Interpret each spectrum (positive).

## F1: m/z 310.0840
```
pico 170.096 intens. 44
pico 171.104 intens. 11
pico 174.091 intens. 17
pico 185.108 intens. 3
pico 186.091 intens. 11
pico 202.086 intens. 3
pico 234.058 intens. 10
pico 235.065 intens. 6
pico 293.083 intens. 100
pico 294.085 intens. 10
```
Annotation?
Reads as calcium adduct ion (CaC9H21N3O4Cl+). RT = 738 s

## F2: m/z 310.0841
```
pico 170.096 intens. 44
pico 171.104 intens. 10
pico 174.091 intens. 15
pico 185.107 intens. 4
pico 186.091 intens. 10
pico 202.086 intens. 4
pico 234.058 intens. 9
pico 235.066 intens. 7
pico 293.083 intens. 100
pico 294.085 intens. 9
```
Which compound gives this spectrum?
Reads as calcium adduct ion (CaC9H21N3O4Cl+). RT = 739 s

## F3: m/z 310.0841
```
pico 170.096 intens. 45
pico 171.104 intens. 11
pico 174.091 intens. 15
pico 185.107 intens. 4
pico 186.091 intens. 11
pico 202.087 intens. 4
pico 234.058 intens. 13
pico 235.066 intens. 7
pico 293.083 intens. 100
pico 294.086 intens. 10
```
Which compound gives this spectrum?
Reads as calcium adduct ion (CaC9H21N3O4Cl+). RT = 739 s

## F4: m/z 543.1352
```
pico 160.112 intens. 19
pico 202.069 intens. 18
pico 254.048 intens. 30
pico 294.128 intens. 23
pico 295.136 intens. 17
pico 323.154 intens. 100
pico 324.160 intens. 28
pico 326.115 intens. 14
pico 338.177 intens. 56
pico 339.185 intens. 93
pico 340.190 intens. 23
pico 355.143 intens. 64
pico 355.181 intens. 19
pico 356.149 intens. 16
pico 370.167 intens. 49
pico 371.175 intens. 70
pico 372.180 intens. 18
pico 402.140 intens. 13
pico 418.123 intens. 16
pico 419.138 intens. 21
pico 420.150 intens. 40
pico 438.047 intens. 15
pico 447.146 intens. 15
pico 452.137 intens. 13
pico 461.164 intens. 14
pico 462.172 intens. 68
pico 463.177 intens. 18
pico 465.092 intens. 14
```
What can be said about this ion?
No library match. Tentative formulas, best first: C25H27N4O6S2+ 0.09. Neutral losses: C6H6 to 465.092. RT = 739 s

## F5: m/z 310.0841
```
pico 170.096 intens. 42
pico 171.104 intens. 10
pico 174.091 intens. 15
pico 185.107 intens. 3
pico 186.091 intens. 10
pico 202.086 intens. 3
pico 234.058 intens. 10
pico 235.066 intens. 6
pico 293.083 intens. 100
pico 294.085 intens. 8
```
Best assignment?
Reads as calcium adduct ion (CaC9H21N3O4Cl+). RT = 740 s

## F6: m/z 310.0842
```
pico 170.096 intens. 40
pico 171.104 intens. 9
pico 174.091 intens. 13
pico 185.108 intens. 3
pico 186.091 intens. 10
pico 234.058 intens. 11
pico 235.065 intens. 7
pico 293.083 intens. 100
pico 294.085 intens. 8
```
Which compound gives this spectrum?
Reads as calcium adduct ion (CaC9H21N3O4Cl+). RT = 741 s

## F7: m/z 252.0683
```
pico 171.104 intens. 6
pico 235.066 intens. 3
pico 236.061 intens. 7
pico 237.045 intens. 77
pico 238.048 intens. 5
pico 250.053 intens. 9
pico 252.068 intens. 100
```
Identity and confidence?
Ion formula C12H14NO3S+; adduct and structure open. RT = 741 s

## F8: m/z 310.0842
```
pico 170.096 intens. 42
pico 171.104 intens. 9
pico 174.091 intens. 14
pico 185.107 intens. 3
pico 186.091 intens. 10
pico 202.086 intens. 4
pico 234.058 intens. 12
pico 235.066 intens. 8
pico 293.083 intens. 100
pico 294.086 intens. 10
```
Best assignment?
Reads as calcium adduct ion (CaC9H21N3O4Cl+). RT = 741 s

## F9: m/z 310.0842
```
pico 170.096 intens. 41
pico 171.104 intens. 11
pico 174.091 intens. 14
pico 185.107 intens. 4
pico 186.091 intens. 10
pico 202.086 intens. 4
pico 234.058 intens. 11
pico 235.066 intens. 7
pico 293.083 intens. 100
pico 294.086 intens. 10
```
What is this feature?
Reads as calcium adduct ion (CaC9H21N3O4Cl+). RT = 742 s

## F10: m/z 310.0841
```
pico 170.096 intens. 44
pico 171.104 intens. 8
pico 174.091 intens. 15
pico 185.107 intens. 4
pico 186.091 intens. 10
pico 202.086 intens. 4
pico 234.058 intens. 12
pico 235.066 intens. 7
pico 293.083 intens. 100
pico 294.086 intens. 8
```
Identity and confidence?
Reads as calcium adduct ion (CaC9H21N3O4Cl+). RT = 743 s

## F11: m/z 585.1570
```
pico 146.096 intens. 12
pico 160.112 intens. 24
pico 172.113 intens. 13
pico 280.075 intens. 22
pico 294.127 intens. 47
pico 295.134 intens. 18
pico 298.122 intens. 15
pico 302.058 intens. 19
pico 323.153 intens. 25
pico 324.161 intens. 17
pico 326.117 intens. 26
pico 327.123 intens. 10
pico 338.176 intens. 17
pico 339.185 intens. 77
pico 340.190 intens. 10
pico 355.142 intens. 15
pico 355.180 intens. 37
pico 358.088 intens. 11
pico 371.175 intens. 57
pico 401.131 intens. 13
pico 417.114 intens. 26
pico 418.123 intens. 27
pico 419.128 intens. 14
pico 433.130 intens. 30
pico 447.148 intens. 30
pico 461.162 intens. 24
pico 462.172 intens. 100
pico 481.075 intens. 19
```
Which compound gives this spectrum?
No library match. Formula: undetermined. Small ions: 172.113 C12H14N+, 146.096 C10H12N+. RT = 743 s

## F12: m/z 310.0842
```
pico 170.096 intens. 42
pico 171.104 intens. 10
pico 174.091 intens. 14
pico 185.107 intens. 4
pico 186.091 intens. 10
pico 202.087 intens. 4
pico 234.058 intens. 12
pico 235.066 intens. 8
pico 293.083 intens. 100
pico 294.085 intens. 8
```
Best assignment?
Reads as calcium adduct ion (CaC9H21N3O4Cl+). RT = 743 s

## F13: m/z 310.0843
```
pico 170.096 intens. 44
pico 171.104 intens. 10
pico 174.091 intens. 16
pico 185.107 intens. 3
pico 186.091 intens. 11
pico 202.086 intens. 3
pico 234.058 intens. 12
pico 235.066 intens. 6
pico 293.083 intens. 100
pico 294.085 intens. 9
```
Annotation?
Reads as calcium adduct ion (CaC9H21N3O4Cl+). RT = 744 s

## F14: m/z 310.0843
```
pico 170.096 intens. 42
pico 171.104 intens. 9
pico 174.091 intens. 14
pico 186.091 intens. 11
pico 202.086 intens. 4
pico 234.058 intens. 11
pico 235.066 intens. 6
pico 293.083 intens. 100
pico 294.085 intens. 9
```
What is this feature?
Reads as calcium adduct ion (CaC9H21N3O4Cl+). RT = 745 s

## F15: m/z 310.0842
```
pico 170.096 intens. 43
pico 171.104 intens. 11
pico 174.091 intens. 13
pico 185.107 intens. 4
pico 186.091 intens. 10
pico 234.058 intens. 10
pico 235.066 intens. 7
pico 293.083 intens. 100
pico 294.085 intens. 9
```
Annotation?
Reads as calcium adduct ion (CaC9H21N3O4Cl+). RT = 745 s

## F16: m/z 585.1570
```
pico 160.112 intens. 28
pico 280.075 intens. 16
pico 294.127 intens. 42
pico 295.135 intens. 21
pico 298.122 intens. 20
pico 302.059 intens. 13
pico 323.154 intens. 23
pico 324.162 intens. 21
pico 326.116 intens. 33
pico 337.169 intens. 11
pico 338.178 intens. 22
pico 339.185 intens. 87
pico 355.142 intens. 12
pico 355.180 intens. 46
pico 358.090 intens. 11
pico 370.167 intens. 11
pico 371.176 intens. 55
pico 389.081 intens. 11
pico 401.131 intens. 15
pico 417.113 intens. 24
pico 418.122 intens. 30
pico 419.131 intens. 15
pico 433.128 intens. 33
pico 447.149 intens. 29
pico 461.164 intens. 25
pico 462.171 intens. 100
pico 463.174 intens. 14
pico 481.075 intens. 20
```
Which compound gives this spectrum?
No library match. Formula: undetermined. Small ions: 160.112 C11H14N+. RT = 745 s

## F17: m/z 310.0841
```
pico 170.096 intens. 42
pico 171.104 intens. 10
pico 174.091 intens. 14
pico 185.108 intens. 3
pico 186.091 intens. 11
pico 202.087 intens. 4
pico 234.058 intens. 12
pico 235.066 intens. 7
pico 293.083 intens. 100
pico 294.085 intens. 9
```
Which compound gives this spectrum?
Reads as calcium adduct ion (CaC9H21N3O4Cl+). RT = 746 s

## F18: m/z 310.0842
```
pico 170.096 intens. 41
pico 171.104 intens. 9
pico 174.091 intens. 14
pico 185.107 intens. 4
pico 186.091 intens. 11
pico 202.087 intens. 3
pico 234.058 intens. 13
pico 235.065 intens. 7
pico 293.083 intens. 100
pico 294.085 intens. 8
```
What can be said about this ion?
Reads as calcium adduct ion (CaC9H21N3O4Cl+). RT = 747 s

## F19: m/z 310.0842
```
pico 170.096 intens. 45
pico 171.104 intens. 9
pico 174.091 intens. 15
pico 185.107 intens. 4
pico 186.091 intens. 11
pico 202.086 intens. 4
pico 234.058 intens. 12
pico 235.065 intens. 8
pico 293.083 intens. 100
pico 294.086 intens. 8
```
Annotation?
Reads as calcium adduct ion (CaC9H21N3O4Cl+). RT = 747 s

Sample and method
Source given for the study: environmental samples
Method: carbonyl derivatization
Material: fracking fluid
Project: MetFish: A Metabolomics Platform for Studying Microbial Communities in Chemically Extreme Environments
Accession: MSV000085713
